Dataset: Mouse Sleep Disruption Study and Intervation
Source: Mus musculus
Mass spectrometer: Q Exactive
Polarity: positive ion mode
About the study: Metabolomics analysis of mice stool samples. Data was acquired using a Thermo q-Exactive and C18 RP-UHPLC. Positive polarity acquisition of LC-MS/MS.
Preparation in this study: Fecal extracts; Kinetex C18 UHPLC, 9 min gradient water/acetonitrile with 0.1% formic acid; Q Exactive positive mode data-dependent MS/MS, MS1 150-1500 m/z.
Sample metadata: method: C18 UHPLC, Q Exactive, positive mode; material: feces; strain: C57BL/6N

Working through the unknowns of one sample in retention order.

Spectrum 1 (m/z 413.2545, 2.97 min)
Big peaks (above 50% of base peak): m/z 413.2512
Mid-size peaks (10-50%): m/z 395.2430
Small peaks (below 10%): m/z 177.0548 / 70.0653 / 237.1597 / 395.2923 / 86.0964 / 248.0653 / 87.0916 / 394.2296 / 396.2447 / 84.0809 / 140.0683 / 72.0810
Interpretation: Ion formula probably C23H33N4O3+. This ion alone may not settle the call.
Annotated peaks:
413.2512 = C23H33N4O3+ (precursor)
395.2430 = C23H31N4O2+
237.1597 = C13H21N2O2+
177.0548 = C10H9O3+
140.0683 = C5H8N4O+•
87.0916 = C4H11N2+
86.0964 = C5H12N+
84.0809 = C5H10N+
72.0810 = C4H10N+
70.0653 = C4H8N+

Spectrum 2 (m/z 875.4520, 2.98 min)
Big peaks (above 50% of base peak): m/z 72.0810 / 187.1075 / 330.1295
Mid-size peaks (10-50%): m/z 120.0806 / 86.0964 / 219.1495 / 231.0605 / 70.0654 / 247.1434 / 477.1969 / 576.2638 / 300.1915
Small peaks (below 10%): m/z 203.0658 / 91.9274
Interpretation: Ion C41H63N8O13+, likely [M+H]+ of C41H62N8O13; structure open. Class: Polypeptides. This scan alone may not settle the call.
Annotated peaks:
247.1434 = C14H19N2O2+
231.0605 = C8H11N2O6+
219.1495 = C13H19N2O+
203.0658 = C7H11N2O5+
187.1075 = C8H15N2O3+
120.0806 = C8H10N+
86.0964 = C5H12N+
72.0810 = C4H10N+
70.0654 = C4H8N+

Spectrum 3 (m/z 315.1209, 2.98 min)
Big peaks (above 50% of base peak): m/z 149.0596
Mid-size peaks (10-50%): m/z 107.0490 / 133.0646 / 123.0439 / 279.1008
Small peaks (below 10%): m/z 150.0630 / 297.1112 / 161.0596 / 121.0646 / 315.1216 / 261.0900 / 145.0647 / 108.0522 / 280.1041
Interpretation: Ion C18H19O5+, likely [M+H]+ of C18H18O5; structure open. Class: Furanoid lignans.
Possible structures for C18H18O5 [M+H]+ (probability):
0.23 4-Hydroxyenterolactone, O=C1OCC(Cc2cccc(O)c2)C1Cc1ccc(O)c(O)c1
0.20 4'-Hydroxyenterolactone, O=C1OCC(Cc2ccc(O)c(O)c2)C1Cc1cccc(O)c1
0.06 5-Hydroxyenterolactone, O=C1OCC(Cc2cccc(O)c2)C1Cc1cc(O)cc(O)c1
0.05 2'-Hydroxyenterolactone, O=C1OCC(Cc2cccc(O)c2O)C1Cc1cccc(O)c1
0.46 none of these
Annotated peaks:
315.1216 = C18H19O5+ (precursor)
297.1112 = C18H17O4+
279.1008 = C18H15O3+
261.0900 = C18H13O2+
161.0596 = C10H9O2+
149.0596 = C9H9O2+
133.0646 = C9H9O+
123.0439 = C7H7O2+
121.0646 = C8H9O+
107.0490 = C7H7O+

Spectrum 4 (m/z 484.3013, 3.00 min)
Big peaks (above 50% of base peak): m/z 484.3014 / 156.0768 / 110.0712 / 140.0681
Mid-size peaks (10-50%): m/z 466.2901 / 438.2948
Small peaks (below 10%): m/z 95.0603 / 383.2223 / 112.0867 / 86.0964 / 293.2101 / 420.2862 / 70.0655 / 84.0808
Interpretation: Ion C24H42N3O7+, likely [M+H]+ of C24H41N3O7; structure open. This scan alone may not settle the call.
Annotated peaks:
484.3014 = C24H42N3O7+ (precursor)
466.2901 = C24H40N3O6+
438.2948 = C23H40N3O5+
420.2862 = C23H38N3O4+
383.2223 = C22H29N3O3+•
293.2101 = C18H29O3+
156.0768 = C6H10N3O2+
112.0867 = C5H10N3+
110.0712 = C5H8N3+
95.0603 = C5H7N2+
86.0964 = C5H12N+
84.0808 = C5H10N+
70.0655 = C4H8N+

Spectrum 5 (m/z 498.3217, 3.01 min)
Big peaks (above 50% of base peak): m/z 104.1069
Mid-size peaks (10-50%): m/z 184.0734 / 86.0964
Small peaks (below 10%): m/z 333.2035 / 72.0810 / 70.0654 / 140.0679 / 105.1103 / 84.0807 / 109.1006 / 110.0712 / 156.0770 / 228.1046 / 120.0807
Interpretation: Tentatively the lipid LPC 15:0;O (C23H48NO8P, [M+H]+).
Annotated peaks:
333.2035 = C20H29O4+
184.0734 = C5H15NO4P+
104.1069 = C5H14NO+
86.0964 = C5H12N+
72.0810 = C4H10N+
70.0654 = C4H8N+

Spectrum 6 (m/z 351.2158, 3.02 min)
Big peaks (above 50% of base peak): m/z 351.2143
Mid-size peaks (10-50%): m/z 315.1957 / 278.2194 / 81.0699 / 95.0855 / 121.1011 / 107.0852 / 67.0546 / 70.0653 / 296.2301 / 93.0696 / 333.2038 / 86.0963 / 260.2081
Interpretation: Precursor loses H2O to 333.2038, 2 H2O to 315.1957. Small ions: 121.1011 C9H13+, 107.0852 C8H11+, 95.0855 C7H11+, 93.0696 C7H9+, 86.0963 C5H12N+, 81.0699 C6H9+, 70.0653 C4H8N+, 67.0546 C5H7+. Often a marker: 86.0963 (leucine or isoleucine immonium), 70.0653 (proline immonium); isomers are possible.

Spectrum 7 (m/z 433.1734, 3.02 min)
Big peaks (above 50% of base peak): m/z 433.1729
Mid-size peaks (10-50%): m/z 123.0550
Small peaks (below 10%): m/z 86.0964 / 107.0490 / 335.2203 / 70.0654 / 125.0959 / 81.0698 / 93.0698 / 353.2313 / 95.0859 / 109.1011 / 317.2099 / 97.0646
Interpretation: [M+Na]+ of C23H26N2O5; best candidate, uncertain: COc1cc(C=CC(=O)NCCCCNC(=O)C=Cc2ccc(O)cc2)ccc1O. Class: Cinnamic acids and derivatives. This ion alone may not settle the call.
Annotated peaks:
433.1729 = C23H26N2NaO5+ (precursor)
125.0959 = C8H13O+
123.0550 = C6H7N2O+
109.1011 = C8H13+
107.0490 = C7H7O+
97.0646 = C6H9O+
95.0859 = C7H11+
93.0698 = C7H9+
86.0964 = C5H12N+
81.0698 = C6H9+
70.0654 = C4H8N+

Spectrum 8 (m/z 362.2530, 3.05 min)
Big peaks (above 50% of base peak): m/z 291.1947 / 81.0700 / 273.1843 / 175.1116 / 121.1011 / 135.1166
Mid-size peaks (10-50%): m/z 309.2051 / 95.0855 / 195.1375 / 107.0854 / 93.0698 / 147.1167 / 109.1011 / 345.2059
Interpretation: [M+NH4]+ of C18H32O6; a weak lead is delta14-9-PhytoF, CCC(O)C=CC(O)C1CC(O)C(CCCCCCCC(=O)O)O1 or something close to it.
Possible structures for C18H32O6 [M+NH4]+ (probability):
0.13 delta14-10-PhytoF, CCC(O)C=CC1OC(C(O)CCCCCCCC(=O)O)CC1O
0.09 delta14-9-PhytoF, CCC(O)C=CC(O)C1CC(O)C(CCCCCCCC(=O)O)O1
0.04 delta10-13-PhytoF, CCC1OC(C(O)C=CC(O)CCCCCCCC(=O)O)CC1O
0.04 FA 18:2+4O, CCC(O)C1CC(O)C(C=CC(O)CCCCCCCC(=O)O)O1
0.70 none of these
Annotated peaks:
309.2051 = C18H29O4+
291.1947 = C18H27O3+
273.1843 = C18H25O2+
195.1375 = C12H19O2+
175.1116 = C12H15O+
147.1167 = C11H15+
135.1166 = C10H15+
121.1011 = C9H13+
109.1011 = C8H13+
107.0854 = C8H11+
95.0855 = C7H11+
93.0698 = C7H9+
81.0700 = C6H9+
